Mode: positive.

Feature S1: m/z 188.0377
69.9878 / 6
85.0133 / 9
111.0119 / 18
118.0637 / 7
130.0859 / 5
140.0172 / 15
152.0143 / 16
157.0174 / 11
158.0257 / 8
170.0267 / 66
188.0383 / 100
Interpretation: C7H10NO3S+; most likely C7H9NO3S as [M+H]+. No structure assigned. The call may need more than this one scan. Confidence 0.70. Retention 0.6 min.
Fragment ions: 188.0383 C7H10NO3S+ precursor; 170.0267 C7H8NO2S+ loss of H2O; 140.0172 C6H6NOS+ loss of CH4O2; 111.0119 C2H7O3S+ loss of C5H3N
Possible structures for C7H9NO3S [M+H]+ (probability): 5-(2-hydroxyethyl)-4-methyl-1,3-thiazole-2-carboxylic acid, Cc1nc(C(=O)O)sc1CCO 0.14; not listed 0.86

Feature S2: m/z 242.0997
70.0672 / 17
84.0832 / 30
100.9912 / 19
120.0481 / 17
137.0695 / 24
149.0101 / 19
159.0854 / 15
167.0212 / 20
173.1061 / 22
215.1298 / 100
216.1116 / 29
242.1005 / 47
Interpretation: The ion is C9H17NNaO5+. Another ion of the same compound would help confirm this. Some main peaks are unassigned, so the spectrum may be mixed. Retention 0.6 min.

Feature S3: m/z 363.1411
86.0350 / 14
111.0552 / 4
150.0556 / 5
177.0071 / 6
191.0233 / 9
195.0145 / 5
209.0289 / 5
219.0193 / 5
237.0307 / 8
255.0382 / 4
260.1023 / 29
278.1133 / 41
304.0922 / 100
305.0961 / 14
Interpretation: Not annotated. Retention 0.7 min.

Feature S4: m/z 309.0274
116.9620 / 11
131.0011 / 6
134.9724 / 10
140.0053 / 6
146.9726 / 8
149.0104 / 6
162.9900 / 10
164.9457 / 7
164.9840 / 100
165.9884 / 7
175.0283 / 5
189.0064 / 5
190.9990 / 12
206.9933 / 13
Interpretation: Reads as metal adduct ion. Confidence 0.59. Retention 0.7 min.

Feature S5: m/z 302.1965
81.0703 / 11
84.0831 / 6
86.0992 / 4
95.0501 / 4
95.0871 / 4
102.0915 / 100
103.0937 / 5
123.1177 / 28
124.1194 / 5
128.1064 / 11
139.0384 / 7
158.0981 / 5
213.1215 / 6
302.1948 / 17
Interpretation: The ion is C15H28NO5+. This scan alone may not settle the call. Confidence 0.92. Retention 0.8 min.
Fragment ions: 302.1948 C15H28NO5+ precursor; 139.0384 C7H7O3+ loss of C8H21NO2; 128.1064 C7H14NO+ loss of C8H14O4; 123.1177 C9H15+ loss of C6H13NO5; 102.0915 C5H12NO+; 81.0703 C6H9+
Possible structures for C15H27NO5 [M+H]+ (probability): CC1(C)CC(OC(=O)CCC(=O)O)CC(C)(C)N1CCO 0.12; not listed 0.88

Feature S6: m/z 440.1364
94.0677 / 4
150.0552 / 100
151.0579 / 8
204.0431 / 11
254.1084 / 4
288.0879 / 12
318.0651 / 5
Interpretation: Not annotated. Retention 0.9 min.

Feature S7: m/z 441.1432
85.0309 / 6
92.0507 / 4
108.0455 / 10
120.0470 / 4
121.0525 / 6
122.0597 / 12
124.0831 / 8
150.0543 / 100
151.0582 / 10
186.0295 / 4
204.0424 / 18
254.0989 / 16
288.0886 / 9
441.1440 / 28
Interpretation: Likely Cc1cc(C)nc(NS(=O)(=O)c2ccc(NC3OC(CO)C(O)C(O)C3O)cc2)n1 (C18H24N4O7S, [M+H]+). Likely class: Benzene and substituted derivatives. This scan alone may not settle the call. Confidence 0.71. Retention 1.0 min.
Fragment ions: 441.1440 C18H25N4O7S+ precursor; 150.0543 C8H8NO2+; 122.0597 C7H8NO+; 120.0470 C4H10NOS+
Possible structures for C18H24N4O7S [M+H]+ (probability): Cc1cc(C)nc(NS(=O)(=O)c2ccc(NC3OC(CO)C(O)C(O)C3O)cc2)n1 0.71; not listed 0.29

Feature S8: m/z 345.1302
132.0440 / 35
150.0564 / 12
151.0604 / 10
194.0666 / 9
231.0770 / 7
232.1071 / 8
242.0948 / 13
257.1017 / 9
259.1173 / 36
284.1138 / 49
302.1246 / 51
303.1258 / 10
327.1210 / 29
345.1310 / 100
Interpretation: Precursor loses HNCO to 302.1246. Small ions: 151.0604 C5H11O5+. Retention 1.0 min.

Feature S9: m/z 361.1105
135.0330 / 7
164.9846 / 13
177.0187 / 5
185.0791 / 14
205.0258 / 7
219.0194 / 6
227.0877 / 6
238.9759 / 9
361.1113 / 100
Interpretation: Best ion formula, uncertain: C13H22NaO10+. This scan alone may not settle the call. Retention 1.3 min.

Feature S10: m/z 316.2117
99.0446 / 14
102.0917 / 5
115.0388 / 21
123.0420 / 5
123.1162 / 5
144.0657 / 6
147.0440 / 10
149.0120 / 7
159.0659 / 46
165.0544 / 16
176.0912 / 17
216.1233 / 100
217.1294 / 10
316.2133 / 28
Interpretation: [M+H]+ of C16H29NO5; best candidate, uncertain: COC(=O)CCC(=O)OCCN1C(C)(C)CC(O)CC1(C)C. Confidence 0.62. Retention 1.5 min.
Fragment ions: 316.2133 C16H30NO5+ precursor; 216.1233 C10H18NO4+ loss of C6H12O; 176.0912 C7H14NO4+ loss of C9H16O; 165.0544 C9H9O3+ loss of C7H21NO2; 159.0659 C7H11O4+ loss of C9H19NO; 147.0440 C9H7O2+ loss of C7H23NO3; 144.0657 C6H10NO3+ loss of C10H20O2; 123.1162 C9H15+ loss of C7H15NO5; 115.0388 C5H7O3+; 102.0917 C5H12NO+; 99.0446 C5H7O2+
Possible structures for C16H29NO5 [M+H]+ (probability): COC(=O)CCC(=O)OCCN1C(C)(C)CC(O)CC1(C)C 0.62; C=C(CC(=O)OC)OOCCN1C(C)(C)CC(O)CC1(C)C 0.06; COC(=O)CCC(=O)OCCN1C(C)(C)CCC(O)C1(C)C 0.03; not listed 0.29

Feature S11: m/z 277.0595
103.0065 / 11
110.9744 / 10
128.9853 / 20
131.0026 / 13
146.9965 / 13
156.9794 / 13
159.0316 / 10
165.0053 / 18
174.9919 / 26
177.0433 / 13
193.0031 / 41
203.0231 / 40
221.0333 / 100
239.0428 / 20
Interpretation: Reads as metal adduct ion. Confidence 0.82. Retention 1.6 min.

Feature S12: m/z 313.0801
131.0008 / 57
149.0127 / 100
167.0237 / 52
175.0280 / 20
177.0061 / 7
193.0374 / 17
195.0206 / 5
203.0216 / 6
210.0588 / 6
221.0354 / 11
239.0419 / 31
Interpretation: Reads as metal adduct ion. Confidence 0.83. Retention 1.9 min.

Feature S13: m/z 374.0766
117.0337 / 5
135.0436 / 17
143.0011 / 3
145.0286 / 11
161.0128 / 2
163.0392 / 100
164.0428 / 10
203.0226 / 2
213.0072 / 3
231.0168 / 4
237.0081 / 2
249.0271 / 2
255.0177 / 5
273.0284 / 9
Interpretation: Unassigned. Retention 2.1 min.

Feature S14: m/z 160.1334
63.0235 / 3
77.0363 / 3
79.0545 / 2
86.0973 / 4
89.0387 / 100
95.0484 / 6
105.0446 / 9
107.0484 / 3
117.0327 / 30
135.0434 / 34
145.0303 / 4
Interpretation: Best ion formula, uncertain: C8H18NO2+. Some main peaks are unassigned, so the spectrum may be mixed. Retention 2.2 min.

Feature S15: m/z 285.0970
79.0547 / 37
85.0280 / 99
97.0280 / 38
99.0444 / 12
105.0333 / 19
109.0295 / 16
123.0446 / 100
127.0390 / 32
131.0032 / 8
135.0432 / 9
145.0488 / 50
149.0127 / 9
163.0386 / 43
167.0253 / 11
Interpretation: [M+H]+ of C13H16O7; probably Benzoyl-beta-D-glucoside, O=C(OC1OC(CO)C(O)C(O)C1O)c1ccccc1 or a near isomer. Likely class: Organooxygen compounds. Confidence 0.74. Retention 2.2 min.
Fragment ions: 163.0386 C9H7O3+ loss of C4H10O4; 145.0488 C6H9O4+ loss of C7H8O3; 135.0432 C8H7O2+ loss of C5H10O5; 127.0390 C6H7O3+ loss of C7H10O4; 123.0446 C7H7O2+ loss of C6H10O5; 105.0333 C7H5O+ loss of C6H12O6; 99.0444 C5H7O2+ loss of C8H10O5; 97.0280 C5H5O2+ loss of C8H12O5; 85.0280 C4H5O2+; 79.0547 C6H7+
Possible structures for C13H16O7 [M+H]+ (probability): Benzoyl-beta-D-glucoside, O=C(OC1OC(CO)C(O)C(O)C1O)c1ccccc1 0.74; not listed 0.26

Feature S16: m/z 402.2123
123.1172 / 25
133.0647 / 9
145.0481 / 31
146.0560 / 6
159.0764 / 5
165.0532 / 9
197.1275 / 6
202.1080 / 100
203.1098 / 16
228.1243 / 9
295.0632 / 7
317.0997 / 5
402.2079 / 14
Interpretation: C19H32NO8+; most likely C19H31NO8 as [M+H]+. No structure assigned. This scan alone may not settle the call. Confidence 0.72. Retention 2.4 min.
Fragment ions: 402.2079 C19H32NO8+ precursor; 202.1080 C9H16NO4+; 133.0647 C9H9O+; 123.1172 C9H15+
Possible structures for C19H31NO8 [M+H]+ (probability): CC1(C)CC(OC(=O)CCC(=O)O)CC(C)(C)N1CCOC(=O)CCC(=O)O (in silico) 0.16; not listed 0.84

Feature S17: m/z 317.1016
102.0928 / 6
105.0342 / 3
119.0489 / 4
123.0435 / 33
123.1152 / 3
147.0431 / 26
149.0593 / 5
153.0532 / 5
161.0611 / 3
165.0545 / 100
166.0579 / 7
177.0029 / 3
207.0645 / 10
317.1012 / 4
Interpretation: C17H17O6+; most likely C17H16O6 as [M+H]+. No structure assigned. This scan alone may not settle the call. Confidence 0.74. Retention 2.4 min.
Fragment ions: 317.1012 C17H17O6+ precursor; 207.0645 C11H11O4+ loss of C6H6O2; 165.0545 C9H9O3+ loss of C8H8O3; 149.0593 C9H9O2+ loss of C8H8O4; 147.0431 C9H7O2+ loss of C8H10O4; 123.0435 C7H7O2+ loss of C10H10O4; 119.0489 C8H7O+ loss of C9H10O5

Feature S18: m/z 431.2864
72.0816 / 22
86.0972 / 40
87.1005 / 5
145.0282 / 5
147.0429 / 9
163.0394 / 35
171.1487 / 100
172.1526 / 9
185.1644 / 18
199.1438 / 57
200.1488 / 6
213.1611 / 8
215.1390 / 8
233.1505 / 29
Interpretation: C20H39N4O6+; most likely C20H38N4O6 as [M+H]+. No structure assigned. Confidence 0.99. Retention 2.5 min.
Fragment ions: 233.1505 C10H21N2O4+ loss of C10H18N2O2; 215.1390 C10H19N2O3+; 199.1438 C10H19N2O2+; 185.1644 C10H21N2O+; 171.1487 C9H19N2O+; 163.0394 C9H7O3+; 145.0282 C9H5O2+; 86.0972 C5H12N+; 72.0816 C4H10N+
Possible structures for C20H38N4O6 [M+H]+ (probability): CC(C)CC(NC(=O)C(NC(=O)C(N)C(C)C)C(C)C)C(=O)NC(C(=O)O)C(C)O (in silico) 0.08; CCC(C)C(NC(=O)C(NC(=O)C(N)C(C)C)C(C)C)C(=O)NC(C(=O)O)C(C)O (in silico) 0.05; not listed 0.87

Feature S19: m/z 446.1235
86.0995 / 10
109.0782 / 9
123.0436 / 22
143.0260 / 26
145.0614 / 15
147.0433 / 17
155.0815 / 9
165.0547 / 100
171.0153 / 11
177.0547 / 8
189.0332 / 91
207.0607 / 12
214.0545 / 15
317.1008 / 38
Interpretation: Small ions: 155.0815 C7H11N2O2+, 123.0436 C7H7O2+. Retention 2.5 min.

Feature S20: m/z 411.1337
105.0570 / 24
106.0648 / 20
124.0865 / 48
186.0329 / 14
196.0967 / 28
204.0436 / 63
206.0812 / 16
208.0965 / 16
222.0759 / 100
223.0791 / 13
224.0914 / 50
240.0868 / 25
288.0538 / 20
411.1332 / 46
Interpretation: C17H23N4O6S+; most likely C17H22N4O6S as [M+H]+. No structure assigned. Confidence 0.81. Retention 2.6 min.
Fragment ions: 411.1332 C17H23N4O6S+ precursor; 288.0538 C11H14NO6S+ loss of C6H9N3; 240.0868 C11H14NO5+ loss of C6H9N3OS; 224.0914 C11H14NO4+ loss of C6H9N3O2S; 222.0759 C11H12NO4+ loss of C6H11N3O2S; 208.0965 C11H14NO3+; 206.0812 C11H12NO3+; 196.0967 C10H14NO3+; 124.0865 C6H10N3+; 106.0648 C7H8N+; 105.0570 C7H7N+•
Possible structures for C17H22N4O6S [M+H]+ (probability): Cc1cc(C)nc(NS(=O)(=O)c2ccc(NCC(=O)C(O)C(O)CO)cc2)n1 (in silico) 0.11; not listed 0.89

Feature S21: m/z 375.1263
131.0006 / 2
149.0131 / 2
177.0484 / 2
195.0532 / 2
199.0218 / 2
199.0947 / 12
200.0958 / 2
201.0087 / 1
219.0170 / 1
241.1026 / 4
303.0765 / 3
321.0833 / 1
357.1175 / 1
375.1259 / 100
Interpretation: The ion is C14H24NaO10+. This scan alone may not settle the call. Retention 2.6 min.

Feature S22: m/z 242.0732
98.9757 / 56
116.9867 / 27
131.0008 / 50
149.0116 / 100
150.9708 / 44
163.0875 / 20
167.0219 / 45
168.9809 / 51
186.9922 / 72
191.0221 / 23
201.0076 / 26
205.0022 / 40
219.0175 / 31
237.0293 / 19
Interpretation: Probably not a sample metabolite as such: calcium adduct ion, CaC6H20NO4S+. Confidence 0.53. Retention 2.6 min.

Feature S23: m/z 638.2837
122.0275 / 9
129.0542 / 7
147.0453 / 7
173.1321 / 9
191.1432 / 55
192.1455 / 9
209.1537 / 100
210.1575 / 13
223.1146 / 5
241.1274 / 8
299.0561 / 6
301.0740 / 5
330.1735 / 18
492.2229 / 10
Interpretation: Small ions: 173.1321 C13H17+, 129.0542 C6H9O3+. Retention 2.7 min.

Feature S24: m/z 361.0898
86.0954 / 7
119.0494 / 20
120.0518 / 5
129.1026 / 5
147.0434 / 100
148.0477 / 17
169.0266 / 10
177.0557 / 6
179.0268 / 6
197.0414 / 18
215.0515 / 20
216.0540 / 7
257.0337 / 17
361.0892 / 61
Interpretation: Likely O=C(C=Cc1ccc(O)cc1)OC1CC(O)(C(=O)O)CC(O)C1O (C16H18O8, [M+Na]+). Confidence 0.72. Retention 2.7 min.
Fragment ions: 361.0892 C16H18NaO8+ precursor; 197.0414 C7H10NaO5+ loss of C9H8O3; 169.0266 C9H6NaO2+ loss of C7H12O6; 147.0434 C9H7O2+ coumaroyl acylium; 119.0494 C8H7O+ from *C=Cc1ccc(O)cc1
Possible structures for C16H18O8 [M+Na]+ (probability): O=C(C=Cc1ccc(O)cc1)OC1CC(O)(C(=O)O)CC(O)C1O 0.72; 4-P-Coumaroylquinic acid, O=C(C=Cc1ccc(O)cc1)OC1C(O)CC(O)(C(=O)O)CC1O 0.04; not listed 0.24

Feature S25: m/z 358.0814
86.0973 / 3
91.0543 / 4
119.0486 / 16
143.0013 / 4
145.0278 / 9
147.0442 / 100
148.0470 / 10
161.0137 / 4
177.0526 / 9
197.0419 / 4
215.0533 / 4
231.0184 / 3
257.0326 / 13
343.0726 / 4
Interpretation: Not annotated. Retention 2.7 min.

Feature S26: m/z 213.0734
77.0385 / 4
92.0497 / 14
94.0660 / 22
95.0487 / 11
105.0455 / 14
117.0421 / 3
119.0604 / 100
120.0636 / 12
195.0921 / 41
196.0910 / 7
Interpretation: Small ions: 119.0604 C7H7N2+, 95.0487 C6H7O+, 92.0497 C6H6N+. Retention 2.8 min.

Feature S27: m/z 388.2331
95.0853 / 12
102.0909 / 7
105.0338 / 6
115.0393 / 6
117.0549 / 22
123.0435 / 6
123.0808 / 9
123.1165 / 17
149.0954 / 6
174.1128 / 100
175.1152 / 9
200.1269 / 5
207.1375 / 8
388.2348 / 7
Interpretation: Tentative formulas, best first: C19H34NO7+, score 0.77. Under C19H34NO7+: fragment formulas: 207.1375 C13H19O2+, 174.1128 C8H16NO3+, 149.0954 C10H13O+, 123.1165 C9H15+, 123.0808 C8H11O+, 123.0435 C7H7O2+, 117.0549 C5H9O3+, 115.0393 C5H7O3+, 105.0338 C7H5O+, 95.0853 C7H11+. Retention 2.8 min.

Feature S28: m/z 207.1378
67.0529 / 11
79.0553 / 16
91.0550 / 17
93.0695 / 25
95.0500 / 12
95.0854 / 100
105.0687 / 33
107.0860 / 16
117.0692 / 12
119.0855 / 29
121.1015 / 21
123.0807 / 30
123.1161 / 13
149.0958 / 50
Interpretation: C13H19O2+; most likely C13H18O2 as [M+H]+. No structure assigned. Confidence 0.80. Retention 2.9 min.
Fragment ions: 149.0958 C10H13O+ loss of C3H6O; 123.1161 C9H15+ loss of C4H4O2; 123.0807 C8H11O+ loss of C5H8O; 121.1015 C9H13+ loss of C4H6O2; 119.0855 C9H11+ loss of C4H8O2; 117.0692 C9H9+ loss of C4H10O2; 107.0860 C8H11+ loss of C5H8O2; 95.0854 C7H11+ loss of C6H8O2; 95.0500 C6H7O+ loss of C7H12O; 93.0695 C7H9+ loss of C6H10O2; 91.0550 C7H7+ loss of C6H12O2
Possible structures for C13H18O2 [M+H]+ (probability): 4-Oxo-b-ionone, CC(=O)C=CC1=C(C)C(=O)CCC1(C)C 0.06; 3,5,5-trimethyl-4-[(E)-3-oxobut-1-enyl]cyclohex-3-en-1-one, CC(=O)C=CC1=C(C)CC(=O)CC1(C)C 0.04; not listed 0.90

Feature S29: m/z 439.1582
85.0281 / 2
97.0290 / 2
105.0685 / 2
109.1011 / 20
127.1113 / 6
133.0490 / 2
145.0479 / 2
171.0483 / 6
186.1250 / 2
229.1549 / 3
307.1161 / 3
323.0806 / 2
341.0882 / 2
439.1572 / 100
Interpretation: Best ion formula, uncertain: C19H28NaO10+. Another ion of the same compound would help confirm this. Confidence 0.75. Retention 2.9 min.
Fragment ions: 439.1572 C19H28NaO10+ precursor; 307.1161 C14H20NaO6+ loss of C5H8O4; 145.0479 C4H10NaO4+; 133.0490 C5H9O4+; 127.1113 C8H15O+; 109.1011 C8H13+; 97.0290 C5H5O2+; 85.0281 C4H5O2+

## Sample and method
Organism or sample type: Malus domestica
Instrument: maXis
Study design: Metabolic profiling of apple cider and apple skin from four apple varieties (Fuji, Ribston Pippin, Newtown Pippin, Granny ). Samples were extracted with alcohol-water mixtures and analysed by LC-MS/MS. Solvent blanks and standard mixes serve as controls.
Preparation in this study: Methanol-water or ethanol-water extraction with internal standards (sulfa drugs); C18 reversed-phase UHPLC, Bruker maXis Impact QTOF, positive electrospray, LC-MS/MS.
Strain: Newtown Pippin
Material: apple cider
Tags: apple cider
Repository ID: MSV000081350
